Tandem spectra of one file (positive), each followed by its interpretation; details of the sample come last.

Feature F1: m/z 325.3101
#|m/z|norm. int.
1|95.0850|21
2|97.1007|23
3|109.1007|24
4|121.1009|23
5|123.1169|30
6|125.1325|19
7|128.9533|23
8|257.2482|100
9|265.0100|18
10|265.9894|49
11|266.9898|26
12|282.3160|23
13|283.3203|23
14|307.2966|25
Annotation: Ion formula probably C21H41O2+. tR 35.6 min.

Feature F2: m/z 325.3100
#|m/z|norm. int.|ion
1|95.0854|52|C7H11+
2|97.1009|84|C7H13+
3|109.1013|49|C8H13+
4|111.1168|59|C8H15+
5|123.1166|65|C9H15+
6|125.1328|49|C9H17+
7|135.1171|31|C10H15+
8|224.9804|32|
9|265.0025|33|
10|265.9868|39|
11|266.0056|43|
12|266.9893|100|
13|289.2904|32|
14|307.2982|71|C21H39O+ loss of H2O
Annotation: C21H41O2+; most likely C21H40O2 as [M+H]+. No structure assigned. Estimated probability 0.71. tR 31.3 min.

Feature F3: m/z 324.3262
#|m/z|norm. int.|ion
1|95.0852|37|C7H11+
2|97.0645|15|C6H9O+
3|97.1008|22|C7H13+
4|107.0856|15|C8H11+
5|109.1010|32|C8H13+
6|111.0807|10|C7H11O+
7|111.1167|14|C8H15+
8|121.1011|19|C9H13+
9|123.1170|15|C9H15+
10|135.1167|24|C10H15+
11|149.1325|14|C11H17+
12|289.2888|14|C21H37+ loss of H2O + NH3
13|307.2992|95|C21H39O+ loss of NH3
14|324.3259|100|C21H42NO+ (precursor)
Annotation: Ion formula probably C21H42NO+. Estimated probability 0.83. tR 34.4 min.

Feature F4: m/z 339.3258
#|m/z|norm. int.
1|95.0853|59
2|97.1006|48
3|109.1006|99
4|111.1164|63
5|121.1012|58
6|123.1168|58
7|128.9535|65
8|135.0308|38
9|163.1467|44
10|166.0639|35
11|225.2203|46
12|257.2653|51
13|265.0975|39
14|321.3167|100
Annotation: The ion is C22H43O2+. tR 34.6 min.

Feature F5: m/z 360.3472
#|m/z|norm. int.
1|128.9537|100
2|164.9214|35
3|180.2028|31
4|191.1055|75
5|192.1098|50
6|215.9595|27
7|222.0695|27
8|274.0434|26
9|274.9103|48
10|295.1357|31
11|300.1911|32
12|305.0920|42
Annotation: Ion formula probably C21H46NO3+. A better scan would help confirm this. tR 30.4 min.

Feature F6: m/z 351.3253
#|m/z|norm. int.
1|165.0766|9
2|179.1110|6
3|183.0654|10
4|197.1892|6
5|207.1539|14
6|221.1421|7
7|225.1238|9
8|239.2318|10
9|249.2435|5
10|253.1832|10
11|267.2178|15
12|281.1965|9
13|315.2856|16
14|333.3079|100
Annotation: The ion is C23H43O2+. A better scan would help confirm this. Much of the strong signal is not assigned to this ion. tR 34.6 min.

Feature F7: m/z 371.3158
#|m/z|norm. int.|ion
1|95.0855|7|C7H11+
2|97.1007|15|C7H13+
3|101.0594|49|C5H9O2+
4|109.1011|14|C8H13+
5|110.1042|6|
6|111.0440|100|C6H7O2+
7|111.1162|8|C8H15+
8|123.1167|7|C9H15+
9|128.9536|9|
10|129.0547|99|C6H9O3+
11|147.0653|17|C6H11O4+
12|329.3253|16|
13|335.3125|13|
14|353.3231|9|
Annotation: [M+H]+ of C22H42O4, probably Di(2-ethylhexyl) adipate, CCCCC(CC)COC(=O)CCCCC(=O)OCC(CC)CCCC. Estimated probability 0.72. tR 34.0 min.
Structure candidates for C22H42O4 [M+H]+, most likely first: Di(2-ethylhexyl) adipate, CCCCC(CC)COC(=O)CCCCC(=O)OCC(CC)CCCC, p=72%; Dioctyl adipate, CCCCCCCCOC(=O)CCCCC(=O)OCCCCCCCC, p=7%; other, p=21%

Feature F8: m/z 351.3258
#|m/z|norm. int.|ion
1|95.0852|80|C7H11+
2|97.1008|71|C7H13+
3|109.1009|100|C8H13+
4|111.1167|34|C8H15+
5|113.0593|65|C6H9O2+
6|123.1168|64|C9H15+
7|124.1199|42|
8|128.9537|66|
9|137.1322|90|C10H17+
10|138.1355|63|
11|184.1421|40|
12|270.2441|36|
13|310.3482|72|
14|334.3105|42|
Annotation: C23H43O2+; most likely C23H42O2 as [M+H]+. No structure assigned. Estimated probability 0.82. tR 34.6 min.

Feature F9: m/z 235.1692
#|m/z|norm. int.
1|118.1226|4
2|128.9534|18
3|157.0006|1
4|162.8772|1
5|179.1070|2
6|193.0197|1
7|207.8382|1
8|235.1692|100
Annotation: Neutral losses: C4H8 to 179.1070. No confident formula. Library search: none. tR 35.0 min.

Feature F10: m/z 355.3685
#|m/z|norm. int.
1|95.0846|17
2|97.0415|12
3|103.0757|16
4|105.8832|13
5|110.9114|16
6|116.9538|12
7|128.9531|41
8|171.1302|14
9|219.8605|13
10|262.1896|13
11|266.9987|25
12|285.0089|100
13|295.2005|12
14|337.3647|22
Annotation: Likely siloxane background ion. A better scan would help confirm this. Estimated probability 0.93. tR 31.0 min.

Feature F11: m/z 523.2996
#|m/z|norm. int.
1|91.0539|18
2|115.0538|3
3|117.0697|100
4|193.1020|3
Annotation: Candidate ion formulas, none certain: C39H39O+ (94% of fragment height). The first would be C39H38O as [M+H]+. Assuming C39H39O+: fragment formulas: 117.0697 C9H9+, 91.0539 C7H7+. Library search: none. tR 30.5 min.

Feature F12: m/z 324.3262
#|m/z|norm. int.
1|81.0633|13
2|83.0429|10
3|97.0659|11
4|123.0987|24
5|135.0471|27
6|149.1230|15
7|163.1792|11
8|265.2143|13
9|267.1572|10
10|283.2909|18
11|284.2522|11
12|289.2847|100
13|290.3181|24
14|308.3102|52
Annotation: Ion formula probably C21H42NO+. A better scan would help confirm this. tR 34.4 min.

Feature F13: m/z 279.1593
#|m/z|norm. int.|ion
1|95.0851|12|C7H11+
2|109.1012|12|C8H13+
3|111.1164|12|C8H15+
4|123.1163|13|C9H15+
5|135.1164|10|C10H15+
6|136.8906|7|
7|149.0233|100|C8H5O3+
8|163.1497|9|
9|186.9661|7|
10|201.0475|19|
11|261.2182|9|
12|261.2578|33|
Annotation: C16H23O4+; most likely C16H22O4 as [M+H]+. No structure assigned. Estimated probability 0.86. tR 32.4 min.
Structure candidates for C16H22O4 [M+H]+, most likely first: Dibutyl phthalate, CCCCOC(=O)c1ccccc1C(=O)OCCCC, p=17%; Diisobutyl phthalate, CC(C)COC(=O)c1ccccc1C(=O)OCC(C)C, p=4%; other, p=79%

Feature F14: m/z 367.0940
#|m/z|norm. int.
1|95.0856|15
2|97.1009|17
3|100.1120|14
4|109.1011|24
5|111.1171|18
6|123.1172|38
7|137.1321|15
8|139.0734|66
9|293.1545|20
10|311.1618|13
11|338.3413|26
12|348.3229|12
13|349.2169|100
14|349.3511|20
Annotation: Fragments with one fitting formula: 137.1321 C10H17+, 123.1172 C9H15+, 111.1171 C8H15+, 109.1011 C8H13+, 100.1120 C6H14N+, 97.1009 C7H13+, 95.0856 C7H11+. No confident formula. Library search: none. tR 32.0 min.

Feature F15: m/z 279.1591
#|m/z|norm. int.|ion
1|141.8670|6|
2|149.0232|100|C8H5O3+
3|168.8814|6|
4|201.0461|10|
5|244.8638|6|
Annotation: C16H23O4+; most likely C16H22O4 as [M+H]+. No structure assigned. Estimated probability 0.78. tR 33.3 min.
Structure candidates for C16H22O4 [M+H]+, most likely first: Dibutyl phthalate, CCCCOC(=O)c1ccccc1C(=O)OCCCC, p=30%; Diisobutyl phthalate, CC(C)COC(=O)c1ccccc1C(=O)OCC(C)C, p=7%; Octyl hydrogen phthalate, CCCCCCCCOC(=O)c1ccccc1C(=O)O, p=6%; other, p=57%

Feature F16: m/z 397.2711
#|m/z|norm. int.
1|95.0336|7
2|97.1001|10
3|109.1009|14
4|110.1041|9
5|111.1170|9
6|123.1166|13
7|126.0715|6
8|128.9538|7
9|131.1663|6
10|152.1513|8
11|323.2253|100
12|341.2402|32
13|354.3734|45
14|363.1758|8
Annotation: Fragments with one fitting formula: 123.1166 C9H15+, 111.1170 C8H15+, 109.1009 C8H13+. No confident formula. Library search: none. tR 31.5 min.

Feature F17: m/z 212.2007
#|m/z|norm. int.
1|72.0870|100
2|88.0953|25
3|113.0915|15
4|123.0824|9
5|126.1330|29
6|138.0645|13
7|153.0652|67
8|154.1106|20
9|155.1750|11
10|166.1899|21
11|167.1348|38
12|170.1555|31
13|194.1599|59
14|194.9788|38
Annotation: Ion formula probably C13H26NO+. Much of the strong signal is not assigned to this ion. tR 34.7 min.

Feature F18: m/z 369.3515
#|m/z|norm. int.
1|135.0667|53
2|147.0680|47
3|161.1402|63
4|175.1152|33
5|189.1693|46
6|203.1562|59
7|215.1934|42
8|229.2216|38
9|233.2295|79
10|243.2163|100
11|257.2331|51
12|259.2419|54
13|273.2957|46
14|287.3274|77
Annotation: The ion is C27H45+. A better scan would help confirm this. Much of the strong signal is not assigned to this ion. tR 35.6 min.

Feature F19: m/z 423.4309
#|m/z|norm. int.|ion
1|98.0962|9|C6H12N+
2|99.0915|100|C5H11N2+
3|109.1007|3|
4|112.0757|5|C6H10NO+
5|123.1168|22|C9H15+
6|124.1122|3|
7|140.1072|7|C8H14NO+
8|140.1434|80|C9H18N+
9|155.1543|11|C9H19N2+
10|169.1336|5|C9H17N2O+
11|183.1501|4|
12|284.2936|4|
13|350.3409|8|C23H44NO+ loss of C4H11N
14|423.4308|82|C27H55N2O+ (precursor)
Annotation: [M+H]+ of C27H54N2O; a weak lead is N-(2,2,6,6-tetramethylpiperidin-4-yl)octadecanamide, CCCCCCCCCCCCCCCCCC(=O)NC1CC(C)(C)NC(C)(C)C1 or something close to it. Estimated probability 0.65. tR 36.2 min.
Structure candidates for C27H54N2O [M+H]+, most likely first: N-(2,2,6,6-tetramethylpiperidin-4-yl)octadecanamide, CCCCCCCCCCCCCCCCCC(=O)NC1CC(C)(C)NC(C)(C)C1, p=65%; other, p=35%

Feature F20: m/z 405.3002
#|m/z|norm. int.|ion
1|95.0851|6|C7H11+
2|109.1010|10|C8H13+
3|128.9535|12|
4|149.0235|100|C8H5O3+
5|167.0369|8|
6|276.0148|6|
7|317.3018|5|
8|322.7633|6|
9|382.8293|7|
Annotation: Ion formula probably C25H41O4+. A better scan would help confirm this. Estimated probability 0.73. tR 36.3 min.

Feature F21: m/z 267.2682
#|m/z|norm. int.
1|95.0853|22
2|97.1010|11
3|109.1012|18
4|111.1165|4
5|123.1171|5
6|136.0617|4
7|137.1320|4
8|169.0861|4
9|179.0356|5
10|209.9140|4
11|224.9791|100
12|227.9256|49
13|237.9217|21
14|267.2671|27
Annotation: Ion formula probably C18H35O+. This spectrum alone may not be enough to confirm it. Much of the strong signal is not assigned to this ion. tR 31.8 min.

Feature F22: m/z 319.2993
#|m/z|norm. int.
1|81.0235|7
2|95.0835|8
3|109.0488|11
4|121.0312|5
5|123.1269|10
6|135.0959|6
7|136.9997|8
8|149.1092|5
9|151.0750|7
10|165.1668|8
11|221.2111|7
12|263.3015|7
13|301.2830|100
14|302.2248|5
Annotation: Ion formula probably C22H39O+. A better scan would help confirm this. Much of the strong signal is not assigned to this ion. tR 32.7 min.

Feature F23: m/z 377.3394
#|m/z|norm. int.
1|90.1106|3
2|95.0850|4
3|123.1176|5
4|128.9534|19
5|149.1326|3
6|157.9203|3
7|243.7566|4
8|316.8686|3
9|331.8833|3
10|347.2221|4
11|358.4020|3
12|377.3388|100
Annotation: Fragments with one fitting formula: 149.1326 C11H17+, 95.0850 C7H11+. No confident formula. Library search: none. tR 34.9 min.

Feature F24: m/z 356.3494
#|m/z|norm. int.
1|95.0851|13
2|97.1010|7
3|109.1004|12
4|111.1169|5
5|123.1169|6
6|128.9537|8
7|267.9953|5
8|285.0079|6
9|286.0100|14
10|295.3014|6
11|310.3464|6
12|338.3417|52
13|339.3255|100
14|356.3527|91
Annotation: Fragments with one fitting formula: 123.1169 C9H15+, 111.1169 C8H15+, 97.1010 C7H13+, 95.0851 C7H11+. No confident formula. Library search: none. tR 36.3 min.

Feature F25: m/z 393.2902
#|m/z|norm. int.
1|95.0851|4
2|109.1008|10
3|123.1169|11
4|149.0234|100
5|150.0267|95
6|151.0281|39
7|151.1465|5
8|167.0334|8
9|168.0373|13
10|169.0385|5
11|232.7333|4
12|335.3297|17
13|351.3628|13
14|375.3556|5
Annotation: Fragments with one fitting formula: 123.1169 C9H15+, 109.1008 C8H13+. No confident formula. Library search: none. tR 33.0 min.

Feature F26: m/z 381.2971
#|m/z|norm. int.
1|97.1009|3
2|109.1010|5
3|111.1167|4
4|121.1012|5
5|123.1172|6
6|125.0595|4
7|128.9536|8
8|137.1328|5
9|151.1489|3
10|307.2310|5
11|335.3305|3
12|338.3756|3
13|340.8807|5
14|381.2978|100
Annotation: Ion formula probably C21H42NaO4+. A better scan would help confirm this. tR 30.4 min.

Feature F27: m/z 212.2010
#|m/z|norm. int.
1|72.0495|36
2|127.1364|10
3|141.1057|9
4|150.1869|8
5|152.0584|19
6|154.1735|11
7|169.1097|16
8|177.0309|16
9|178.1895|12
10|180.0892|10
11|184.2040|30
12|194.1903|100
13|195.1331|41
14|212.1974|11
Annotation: Ion formula probably C13H26NO+. tR 33.6 min.

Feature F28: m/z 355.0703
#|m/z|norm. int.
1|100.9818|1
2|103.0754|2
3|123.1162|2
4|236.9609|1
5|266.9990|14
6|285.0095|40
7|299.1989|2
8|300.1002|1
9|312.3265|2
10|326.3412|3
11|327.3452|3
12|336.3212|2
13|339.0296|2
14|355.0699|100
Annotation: Likely siloxane background ion. Estimated probability 0.95. tR 34.8 min.

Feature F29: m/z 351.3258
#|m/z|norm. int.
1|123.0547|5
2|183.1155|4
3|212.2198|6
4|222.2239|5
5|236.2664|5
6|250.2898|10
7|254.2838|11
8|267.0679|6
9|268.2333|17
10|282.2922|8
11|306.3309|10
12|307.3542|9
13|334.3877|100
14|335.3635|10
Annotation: The ion is C23H43O2+. A better scan would help confirm this. Much of the strong signal is not assigned to this ion. tR 34.6 min.

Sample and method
Organism: Homo sapiens
Mass spectrometer: LTQ Orbitrap Velos
Treatment: mock infection (no virus)
Material: primary lung fibroblasts
Method: lipidomics LC-MS/MS, positive mode, HSS T3, LTQ Orbitrap Velos
Time: 36 h
Project: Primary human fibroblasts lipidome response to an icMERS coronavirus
